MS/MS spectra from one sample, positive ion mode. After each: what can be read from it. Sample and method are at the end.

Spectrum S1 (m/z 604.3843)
strong (>30%): 177.127 [C12H17O+] 263.164 [C16H23O3+] 207.102 [C12H15O3+] 87.045 [C4H7O2+]
medium (5-30%): 121.065 [C8H9O+] 178.131 163.075 [C10H11O2+] 264.167 219.138 [C14H19O2+] 208.105
Result: Likely Cc1cc(CCC(=O)OCCOCCOCCOC(=O)CCc2cc(C)c(O)c(C(C)(C)C)c2)cc(C(C)(C)C)c1O (C34H50O8, [M+NH4]+). Likely class: Benzene and substituted derivatives. Confidence 0.85. Eluted at 6.1 min.
Ranked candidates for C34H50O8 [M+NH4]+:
  0.85 Cc1cc(CCC(=O)OCCOCCOCCOC(=O)CCc2cc(C)c(O)c(C(C)(C)C)c2)cc(C(C)(C)C)c1O
  0.15 other

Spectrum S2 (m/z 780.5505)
strong (>30%): 184.073 [C5H15NO4P+] 146.982 86.097 [C5H12N+]
medium (5-30%): 125.000 [C2H6O4P+]
weak (<5%): 81.070 [C6H9+] 95.086 [C7H11+]
Result: A weak lead: PC 36:5, C44H78NO8P, [M+H]+. Confidence 0.68. Eluted at 6.7 min.

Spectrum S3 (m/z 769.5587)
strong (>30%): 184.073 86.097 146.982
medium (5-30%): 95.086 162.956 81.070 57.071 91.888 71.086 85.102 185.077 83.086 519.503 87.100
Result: Tentative composition C43H79NO8P+. Eluted at 6.9 min.

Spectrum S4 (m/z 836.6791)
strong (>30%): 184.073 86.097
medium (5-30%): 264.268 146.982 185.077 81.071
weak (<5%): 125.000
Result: By mass alone: 86.097 C5H12N+, 81.071 C6H9+. Eluted at 7.0 min.

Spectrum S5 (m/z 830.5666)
strong (>30%): 146.982 [C2H5NaO4P+] 184.073 86.097 [C5H12N+]
medium (5-30%): 91.888 95.086 [C7H11+] 81.071 [C6H9+] 283.998 67.055 [C5H7+] 91.055 [C7H7+] 71.074 185.077
weak (<5%): 57.071 [C4H9+] 79.055 [C6H7+] 235.072 [C7H17NaO5P+]
Result: C46H82NNaO8P+; most likely C46H82NO8P as [M+Na]+. No structure assigned. Likely class: Glycerophospholipids. Confidence 0.87. Eluted at 7.0 min.

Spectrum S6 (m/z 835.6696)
strong (>30%): 184.073
medium (5-30%): 86.097 [C5H12N+] 185.077 146.982 [C2H5NaO4P+] 125.000
Result: Tentative composition C47H93N2NaO6P+. Confidence 0.60. Eluted at 7.0 min.

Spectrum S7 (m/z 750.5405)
strong (>30%): 120.966 164.008 [C2H8NNaO4P+] 184.073 81.070 [C6H9+] 363.290 [C23H39O3+] 95.086 [C7H11+]
medium (5-30%): 93.070 [C7H9+] 69.071 [C5H9+] 67.055 [C5H7+] 83.086 [C6H11+] 109.102 [C8H13+] 119.086 [C9H11+] 121.101 [C9H13+] 79.055 [C6H7+]
Result: Composition C41H78NNaO7P+; not identified further. Another ion of the same compound would help confirm this. Confidence 0.92. Eluted at 7.1 min.

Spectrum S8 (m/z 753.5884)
strong (>30%): 146.982 [C2H5NaO4P+] 86.097 [C5H12N+]
medium (5-30%): 570.523 [C36H69NNaO2+] 95.086 [C7H11+] 71.074 81.071 [C6H9+] 571.526 67.055 [C5H7+]
weak (<5%): 57.071 [C4H9+] 93.070 [C7H9+] 83.086 [C6H11+] 69.071 [C5H9+] 91.887
Result: A weak lead: SM 36:1;O2, C41H83N2O6P, [M+Na]+. Confidence 0.54. Eluted at 7.1 min.

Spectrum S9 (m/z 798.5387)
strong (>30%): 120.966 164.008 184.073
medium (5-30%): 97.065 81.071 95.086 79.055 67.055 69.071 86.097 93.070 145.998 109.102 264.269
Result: By mass alone: 109.102 C8H13+, 97.065 C6H9O+, 95.086 C7H11+, 93.070 C7H9+, 86.097 C5H12N+, 81.071 C6H9+, 79.055 C6H7+. Eluted at 7.3 min.

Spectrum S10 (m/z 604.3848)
strong (>30%): 177.127 [C12H17O+] 263.164 [C16H23O3+] 207.102 [C12H15O3+] 87.045 [C4H7O2+]
medium (5-30%): 163.076 [C10H11O2+] 264.167 121.065 [C8H9O+] 91.888 554.840 256.003 564.915 63.998
weak (<5%): 59.962
Result: Likely Cc1cc(CCC(=O)OCCOCCOCCOC(=O)CCc2cc(C)c(O)c(C(C)(C)C)c2)cc(C(C)(C)C)c1O (C34H50O8, [M+NH4]+). Likely class: Benzene and substituted derivatives. Confidence 0.84. Eluted at 7.3 min.
Ranked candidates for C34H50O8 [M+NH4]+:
  0.84 Cc1cc(CCC(=O)OCCOCCOCCOC(=O)CCc2cc(C)c(O)c(C(C)(C)C)c2)cc(C(C)(C)C)c1O
  0.16 other

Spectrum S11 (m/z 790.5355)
strong (>30%): 184.073
medium (5-30%): 120.966 164.008 [C2H8NNaO4P+] 86.097 [C5H12N+] 185.077 81.071 [C6H9+] 125.000
weak (<5%): 91.055 [C7H7+] 95.086 [C7H11+] 186.078
Result: Tentative composition C43H78NNaO8P+. Confidence 0.77. Eluted at 7.3 min.

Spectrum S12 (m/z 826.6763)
strong (>30%): 264.268 [C18H34N+]
medium (5-30%): 265.272 252.269 [C17H34N+] 184.074 [C9H12O4+•] 95.086 [C7H11+]
weak (<5%): 91.887 67.055 [C5H7+] 282.279 [C18H36NO+]
Result: Likely the lipid HexCer 42:2;O3 (C48H91NO9, [M+H]+). Confidence 0.87. Eluted at 7.4 min.

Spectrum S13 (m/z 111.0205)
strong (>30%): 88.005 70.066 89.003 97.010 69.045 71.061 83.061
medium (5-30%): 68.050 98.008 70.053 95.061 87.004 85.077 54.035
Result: No confident match or formula. Eluted at 7.5 min.

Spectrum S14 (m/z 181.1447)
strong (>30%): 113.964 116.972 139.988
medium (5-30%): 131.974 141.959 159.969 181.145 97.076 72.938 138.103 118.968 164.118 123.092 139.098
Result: Composition C9H17N4+; not identified further. Another ion of the same compound would help confirm this. Some main peaks are unassigned, so the spectrum may be mixed. Eluted at 7.8 min.

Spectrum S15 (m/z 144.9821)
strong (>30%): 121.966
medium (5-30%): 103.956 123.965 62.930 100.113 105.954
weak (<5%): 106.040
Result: Likely inorganic or metal-containing ion. Confidence 0.80. Eluted at 7.8 min.

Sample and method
Organism: Homo sapiens
MS platform: Q Exactive
Study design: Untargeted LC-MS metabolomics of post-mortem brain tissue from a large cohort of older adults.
Run details: material: brain tissue
Dataset: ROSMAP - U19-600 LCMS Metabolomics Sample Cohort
